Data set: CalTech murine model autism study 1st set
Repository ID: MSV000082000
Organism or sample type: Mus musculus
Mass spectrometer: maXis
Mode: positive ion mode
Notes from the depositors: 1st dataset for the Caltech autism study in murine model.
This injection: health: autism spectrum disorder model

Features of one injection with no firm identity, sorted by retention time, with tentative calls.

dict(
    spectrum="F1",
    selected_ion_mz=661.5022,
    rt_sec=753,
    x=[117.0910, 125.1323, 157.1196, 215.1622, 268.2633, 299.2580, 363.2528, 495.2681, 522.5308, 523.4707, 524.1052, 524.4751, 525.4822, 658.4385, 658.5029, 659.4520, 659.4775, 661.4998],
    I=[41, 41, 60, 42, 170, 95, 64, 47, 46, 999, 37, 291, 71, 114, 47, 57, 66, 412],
    ann=["C6H13O2+", "C9H17+", "", "", "", "C18H35O3+", "C22H35O4+", "", "", "C33H63O4+ (loss of C7H6O3)", "", "", "", "", "", "", "", "C40H69O7+ (precursor)"]
)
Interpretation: Ion formula probably C40H69O7+.

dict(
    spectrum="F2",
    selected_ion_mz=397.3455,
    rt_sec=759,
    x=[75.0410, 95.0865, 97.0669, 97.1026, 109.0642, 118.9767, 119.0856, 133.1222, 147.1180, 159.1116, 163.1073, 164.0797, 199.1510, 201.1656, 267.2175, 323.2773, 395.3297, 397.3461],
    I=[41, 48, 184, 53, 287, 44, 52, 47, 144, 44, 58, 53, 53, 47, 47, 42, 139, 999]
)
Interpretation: Ion formula probably C28H45O+.

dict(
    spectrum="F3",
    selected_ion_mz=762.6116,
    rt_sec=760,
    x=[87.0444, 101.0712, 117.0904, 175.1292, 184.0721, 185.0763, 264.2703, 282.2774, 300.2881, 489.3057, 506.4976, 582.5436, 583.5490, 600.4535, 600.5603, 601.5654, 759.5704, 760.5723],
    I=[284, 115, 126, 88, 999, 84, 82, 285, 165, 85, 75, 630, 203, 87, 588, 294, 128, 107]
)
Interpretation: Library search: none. No formula scored well. Neutral losses: C6H10O5 to 600.5603. Low-mass fragments fit 101.0712 C4H9N2O+, 87.0444 C4H7O2+.
